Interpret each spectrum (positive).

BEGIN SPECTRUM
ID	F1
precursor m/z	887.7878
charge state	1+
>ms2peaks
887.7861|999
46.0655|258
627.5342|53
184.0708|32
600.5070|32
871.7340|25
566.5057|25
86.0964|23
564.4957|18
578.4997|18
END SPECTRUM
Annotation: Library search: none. No formula scored well. Fragments with one fitting formula: 86.0964 C5H12N+, 46.0655 C2H8N+.

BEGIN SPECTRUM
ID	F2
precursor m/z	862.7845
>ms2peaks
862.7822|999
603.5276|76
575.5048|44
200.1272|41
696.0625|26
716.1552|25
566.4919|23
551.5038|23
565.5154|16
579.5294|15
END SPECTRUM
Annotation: Best ion formula, uncertain: C54H104NO6+.

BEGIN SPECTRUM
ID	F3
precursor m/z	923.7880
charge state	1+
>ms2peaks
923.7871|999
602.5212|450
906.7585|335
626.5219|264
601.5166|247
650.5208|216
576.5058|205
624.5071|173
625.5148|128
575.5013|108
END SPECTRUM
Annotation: The ion is C59H104NO6+. What was isolated is the M+1 isotope of that ion.

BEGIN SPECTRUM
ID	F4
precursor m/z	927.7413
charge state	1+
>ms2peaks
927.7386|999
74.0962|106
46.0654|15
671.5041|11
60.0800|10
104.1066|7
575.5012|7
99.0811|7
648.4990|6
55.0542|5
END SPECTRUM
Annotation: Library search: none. No formula scored well. Fragments with one fitting formula: 104.1066 C5H14NO+, 74.0962 C4H12N+, 46.0654 C2H8N+.

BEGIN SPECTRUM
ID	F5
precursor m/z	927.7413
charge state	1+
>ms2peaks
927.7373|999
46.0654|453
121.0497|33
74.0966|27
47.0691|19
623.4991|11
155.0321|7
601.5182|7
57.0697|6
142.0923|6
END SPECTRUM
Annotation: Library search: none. No formula scored well. Fragments with one fitting formula: 121.0497 C4H9O4+, 74.0966 C4H12N+, 46.0654 C2H8N+.

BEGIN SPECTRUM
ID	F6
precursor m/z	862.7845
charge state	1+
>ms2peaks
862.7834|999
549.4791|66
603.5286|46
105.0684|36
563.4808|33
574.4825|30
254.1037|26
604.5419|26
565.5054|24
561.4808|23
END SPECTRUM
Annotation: Best ion formula, uncertain: C54H104NO6+.

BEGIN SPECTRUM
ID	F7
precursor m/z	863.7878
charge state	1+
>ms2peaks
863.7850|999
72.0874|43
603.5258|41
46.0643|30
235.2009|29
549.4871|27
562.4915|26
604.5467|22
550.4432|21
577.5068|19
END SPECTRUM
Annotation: Best ion formula, uncertain: C54H104NO6+. What was isolated is the M+1 isotope of that ion.

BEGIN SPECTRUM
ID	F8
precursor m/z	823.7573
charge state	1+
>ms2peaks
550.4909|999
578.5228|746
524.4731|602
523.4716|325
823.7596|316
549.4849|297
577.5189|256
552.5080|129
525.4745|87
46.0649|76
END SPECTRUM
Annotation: The ion is C51H100NO6+. What was isolated is the M+1 isotope of that ion.

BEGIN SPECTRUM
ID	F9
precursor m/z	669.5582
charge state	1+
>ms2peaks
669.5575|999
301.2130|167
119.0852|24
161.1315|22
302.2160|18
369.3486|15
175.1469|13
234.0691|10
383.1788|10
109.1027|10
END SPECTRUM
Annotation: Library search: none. No formula scored well. Fragments with one fitting formula: 119.0852 C9H11+.

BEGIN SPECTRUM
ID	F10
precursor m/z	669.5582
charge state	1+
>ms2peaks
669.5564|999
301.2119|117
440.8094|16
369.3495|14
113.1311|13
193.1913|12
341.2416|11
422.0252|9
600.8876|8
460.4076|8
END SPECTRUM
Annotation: Best ion formula, uncertain: C45H74NaO2+. This scan alone may not settle the call.

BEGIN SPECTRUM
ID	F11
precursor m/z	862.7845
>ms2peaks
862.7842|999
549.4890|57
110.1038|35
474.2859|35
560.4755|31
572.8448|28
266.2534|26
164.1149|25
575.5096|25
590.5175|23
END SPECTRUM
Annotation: Best ion formula, uncertain: C54H104NO6+.

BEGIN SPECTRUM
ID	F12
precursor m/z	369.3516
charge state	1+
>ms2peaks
369.3517|999 precursor
147.1163|906 C11H15+
161.1329|670 C12H17+
95.0859|570 C7H11+
135.1172|510 C10H15+
81.0704|475 C6H9+
109.1009|447 C8H13+
175.1469|377
123.1166|304 C9H15+
69.0701|300 C5H9+
END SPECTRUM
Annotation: Tentatively 5-beta-cholestan-3-beta,6-beta-diol, CC(C)CCCC(C)C1CCC2C3CC(O)C4CC(O)CCC4(C)C3CCC12C or a related isomer (C27H48O2, [M+H-2H2O]+). Confidence 0.67.
Candidates, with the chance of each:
- Cholesterol, CC(C)CCCC(C)C1CCC2C3CC=C4CC(O)CCC4(C)C3CCC12C as [M+H-H2O]+ (0.30)
- 5-beta-cholestan-3-beta,6-beta-diol, CC(C)CCCC(C)C1CCC2C3CC(O)C4CC(O)CCC4(C)C3CCC12C as [M+H-2H2O]+ (0.05)
- not listed (0.65)

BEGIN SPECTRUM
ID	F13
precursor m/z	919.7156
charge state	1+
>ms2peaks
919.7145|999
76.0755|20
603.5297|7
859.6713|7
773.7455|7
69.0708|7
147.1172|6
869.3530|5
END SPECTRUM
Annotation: The ion is C57H100KO6+. Another ion of the same compound would help confirm this.

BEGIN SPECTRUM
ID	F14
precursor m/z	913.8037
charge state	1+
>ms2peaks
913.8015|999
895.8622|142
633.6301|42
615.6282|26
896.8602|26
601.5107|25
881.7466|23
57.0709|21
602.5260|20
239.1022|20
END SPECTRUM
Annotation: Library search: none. No formula scored well.

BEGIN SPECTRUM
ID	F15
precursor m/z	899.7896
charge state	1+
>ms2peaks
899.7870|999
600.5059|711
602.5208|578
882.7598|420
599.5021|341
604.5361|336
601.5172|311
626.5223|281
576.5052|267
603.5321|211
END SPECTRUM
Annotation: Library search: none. No formula scored well.

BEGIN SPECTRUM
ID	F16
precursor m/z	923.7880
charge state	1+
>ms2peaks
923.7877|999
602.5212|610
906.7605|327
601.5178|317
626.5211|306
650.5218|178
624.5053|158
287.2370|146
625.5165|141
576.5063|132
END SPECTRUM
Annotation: The ion is C59H104NO6+. What was isolated is the M+1 isotope of that ion.

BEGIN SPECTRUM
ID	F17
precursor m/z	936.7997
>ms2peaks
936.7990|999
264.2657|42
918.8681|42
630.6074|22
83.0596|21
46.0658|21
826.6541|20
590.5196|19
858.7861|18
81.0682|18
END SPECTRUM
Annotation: Best ion formula, uncertain: C60H106NO6+.

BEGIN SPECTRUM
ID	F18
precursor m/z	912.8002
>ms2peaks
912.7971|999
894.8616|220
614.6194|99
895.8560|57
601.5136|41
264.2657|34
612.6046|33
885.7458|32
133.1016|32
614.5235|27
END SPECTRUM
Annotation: Best ion formula, uncertain: C58H106NO6+.

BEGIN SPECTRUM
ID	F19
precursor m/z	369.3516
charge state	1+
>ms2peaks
147.1159|999 C11H15+
369.3516|924 precursor
161.1329|742 C12H17+
135.1164|615 C10H15+
95.0851|465 C7H11+
81.0699|465 C6H9+
109.1013|444 C8H13+
83.0852|386 C6H11+
175.1483|384 C13H19+ loss of C14H26
71.0860|286 C5H11+
END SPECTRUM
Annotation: Tentatively 5-beta-cholestan-3-beta,6-beta-diol, CC(C)CCCC(C)C1CCC2C3CC(O)C4CC(O)CCC4(C)C3CCC12C or a related isomer (C27H48O2, [M+H-2H2O]+). Likely class: Steroids and steroid derivatives. Confidence 0.67.
Candidates, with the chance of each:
- Cholesterol, CC(C)CCCC(C)C1CCC2C3CC=C4CC(O)CCC4(C)C3CCC12C as [M+H-H2O]+ (0.30)
- 5-beta-cholestan-3-beta,6-beta-diol, CC(C)CCCC(C)C1CCC2C3CC(O)C4CC(O)CCC4(C)C3CCC12C as [M+H-2H2O]+ (0.05)
- not listed (0.65)

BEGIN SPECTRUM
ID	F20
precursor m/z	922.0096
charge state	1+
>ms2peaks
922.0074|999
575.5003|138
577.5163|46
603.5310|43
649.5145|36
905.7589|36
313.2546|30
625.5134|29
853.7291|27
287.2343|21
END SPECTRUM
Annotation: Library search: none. No formula scored well.

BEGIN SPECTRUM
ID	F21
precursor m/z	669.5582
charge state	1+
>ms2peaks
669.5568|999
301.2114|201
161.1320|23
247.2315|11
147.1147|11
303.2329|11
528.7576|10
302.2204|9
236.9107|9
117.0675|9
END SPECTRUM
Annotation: Best ion formula, uncertain: C45H74NaO2+. This scan alone may not settle the call.

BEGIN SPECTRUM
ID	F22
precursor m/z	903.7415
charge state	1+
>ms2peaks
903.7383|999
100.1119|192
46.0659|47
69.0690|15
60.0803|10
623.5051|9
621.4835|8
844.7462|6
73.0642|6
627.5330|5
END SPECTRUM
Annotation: The ion is C57H100NaO6+. Another ion of the same compound would help confirm this.

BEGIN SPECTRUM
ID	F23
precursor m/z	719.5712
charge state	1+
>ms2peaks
719.5719|999 precursor
351.2284|126 C22H32NaO2+
369.3538|8
86.1040|7
480.7212|7
370.3405|6
287.2732|5 C21H35+
END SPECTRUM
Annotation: Probably CE 22:6, C49H76O2, as [M+Na]+. This scan alone may not settle the call. Confidence 0.70.

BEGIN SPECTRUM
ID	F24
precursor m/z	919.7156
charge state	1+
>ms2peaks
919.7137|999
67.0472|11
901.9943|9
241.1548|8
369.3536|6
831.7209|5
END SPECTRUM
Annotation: The ion is C57H100KO6+. Another ion of the same compound would help confirm this.

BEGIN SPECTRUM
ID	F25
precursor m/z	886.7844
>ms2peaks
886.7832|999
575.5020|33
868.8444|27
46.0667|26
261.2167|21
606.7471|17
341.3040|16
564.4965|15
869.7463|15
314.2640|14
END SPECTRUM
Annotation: The ion is C56H104NO6+.

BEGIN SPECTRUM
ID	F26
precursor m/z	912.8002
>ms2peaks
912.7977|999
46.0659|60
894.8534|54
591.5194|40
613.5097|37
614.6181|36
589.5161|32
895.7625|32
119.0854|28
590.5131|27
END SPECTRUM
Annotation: The ion is C58H106NO6+.

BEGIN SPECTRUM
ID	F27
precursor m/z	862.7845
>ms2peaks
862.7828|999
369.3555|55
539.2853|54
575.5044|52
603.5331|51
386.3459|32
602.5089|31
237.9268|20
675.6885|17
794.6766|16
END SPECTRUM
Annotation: Best ion formula, uncertain: C54H104NO6+.

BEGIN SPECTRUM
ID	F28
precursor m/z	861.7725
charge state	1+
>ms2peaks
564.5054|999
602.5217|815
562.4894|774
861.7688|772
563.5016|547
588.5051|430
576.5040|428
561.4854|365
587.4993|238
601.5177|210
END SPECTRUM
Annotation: The ion is C54H102NO6+. What was isolated is the M+1 isotope of that ion.

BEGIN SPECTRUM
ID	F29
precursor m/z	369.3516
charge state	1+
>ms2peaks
369.3510|999 precursor
161.1324|902 C12H17+
147.1166|814 C11H15+
109.1004|527 C8H13+
95.0854|520 C7H11+
135.1168|486 C10H15+
81.0698|382 C6H9+
175.1483|345 C13H19+ loss of C14H26
83.0854|275 C6H11+
133.1003|250 C10H13+
END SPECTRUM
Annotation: Tentatively 5-beta-cholestan-3-beta,6-beta-diol, CC(C)CCCC(C)C1CCC2C3CC(O)C4CC(O)CCC4(C)C3CCC12C or a related isomer (C27H48O2, [M+H-2H2O]+). Confidence 0.68.
Candidates, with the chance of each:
- Cholesterol, CC(C)CCCC(C)C1CCC2C3CC=C4CC(O)CCC4(C)C3CCC12C as [M+H-H2O]+ (0.30)
- 5-beta-cholestan-3-beta,6-beta-diol, CC(C)CCCC(C)C1CCC2C3CC(O)C4CC(O)CCC4(C)C3CCC12C as [M+H-2H2O]+ (0.05)
- not listed (0.65)

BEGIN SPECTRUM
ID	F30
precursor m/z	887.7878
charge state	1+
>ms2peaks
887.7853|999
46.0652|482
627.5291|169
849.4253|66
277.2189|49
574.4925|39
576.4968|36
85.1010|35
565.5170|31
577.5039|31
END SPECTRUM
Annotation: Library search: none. No formula scored well. Fragments with one fitting formula: 85.1010 C6H13+, 46.0652 C2H8N+.

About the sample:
Species: Homo sapiens
Mass spectrometer: 6545 Q-TOF LC/MS
Sample metadata: dose: 20 uL injection
Study: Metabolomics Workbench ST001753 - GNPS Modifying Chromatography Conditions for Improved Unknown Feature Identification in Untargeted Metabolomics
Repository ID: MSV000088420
